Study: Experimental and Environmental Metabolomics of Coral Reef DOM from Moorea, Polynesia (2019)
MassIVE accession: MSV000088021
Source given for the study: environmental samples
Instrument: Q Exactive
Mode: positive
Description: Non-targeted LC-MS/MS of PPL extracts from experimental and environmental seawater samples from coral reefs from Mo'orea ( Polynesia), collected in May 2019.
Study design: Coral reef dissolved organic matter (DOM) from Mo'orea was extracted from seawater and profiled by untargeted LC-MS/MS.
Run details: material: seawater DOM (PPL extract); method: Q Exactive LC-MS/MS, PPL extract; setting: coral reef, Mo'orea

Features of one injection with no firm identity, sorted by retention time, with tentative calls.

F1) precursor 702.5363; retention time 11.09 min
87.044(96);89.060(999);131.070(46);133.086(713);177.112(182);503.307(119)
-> Best ion formula, uncertain: C35H76NO12+. (p = 0.58).
Peak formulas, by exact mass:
- 87.044: C4H7O2+
- 89.060: C4H9O2+
- 131.070: C6H11O3+
- 133.086: C6H13O3+
- 177.112: C8H17O4+
- 503.307: C22H47O12+ loss of C13H29N
Ranked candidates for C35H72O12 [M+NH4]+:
- CCCCCCCCCCCCCOCCOCCOCCOCCOCCOCCOCCOCCOCCOCCOCCO: 41%
- not listed: 59%

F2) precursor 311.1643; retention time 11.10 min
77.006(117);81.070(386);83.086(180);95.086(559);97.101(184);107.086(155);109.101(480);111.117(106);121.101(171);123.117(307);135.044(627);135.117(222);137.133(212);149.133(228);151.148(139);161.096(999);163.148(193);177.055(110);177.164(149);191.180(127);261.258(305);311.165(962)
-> Likely Avobenzone, COc1ccc(C(=O)CC(=O)c2ccc(C(C)(C)C)cc2)cc1 or a close isomer (C20H22O3, [M+H]+). (p = 0.87).
Peak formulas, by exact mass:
- 81.070: C6H9+
- 83.086: C6H11+
- 95.086: C7H11+
- 97.101: C7H13+
- 107.086: C8H11+
- 109.101: C8H13+
- 111.117: C8H15+
- 121.101: C9H13+ loss of C11H10O3
- 123.117: C9H15+ loss of C11H8O3
- 135.044: C8H7O2+ loss of C12H16O
- 135.117: C10H15+ loss of C10H8O3
- 137.133: C10H17+ loss of C10H6O3
- 149.133: C11H17+ loss of C9H6O3
- 161.096: C11H13O+ loss of C9H10O2
- 163.148: C12H19+ loss of C8H4O3
- 177.055: C10H9O3+ loss of C10H14
- 311.165: C20H23O3+ precursor
Ranked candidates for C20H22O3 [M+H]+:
- Avobenzone, COc1ccc(C(=O)CC(=O)c2ccc(C(C)(C)C)cc2)cc1: 13%
- not listed: 87%

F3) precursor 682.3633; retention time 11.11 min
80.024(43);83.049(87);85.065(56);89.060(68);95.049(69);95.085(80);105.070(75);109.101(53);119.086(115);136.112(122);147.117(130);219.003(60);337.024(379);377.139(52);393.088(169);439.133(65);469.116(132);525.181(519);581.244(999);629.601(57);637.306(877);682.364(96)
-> Precursor loses C2H7N to 637.306. Small ions: 147.117 C11H15+, 136.112 C9H14N+, 119.086 C9H11+, 109.101 C8H13+, 105.070 C8H9+, 95.085 C7H11+, 95.049 C6H7O+, 89.060 C4H9O2+, 85.065 C5H9O+, 83.049 C5H7O+. No confident formula. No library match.
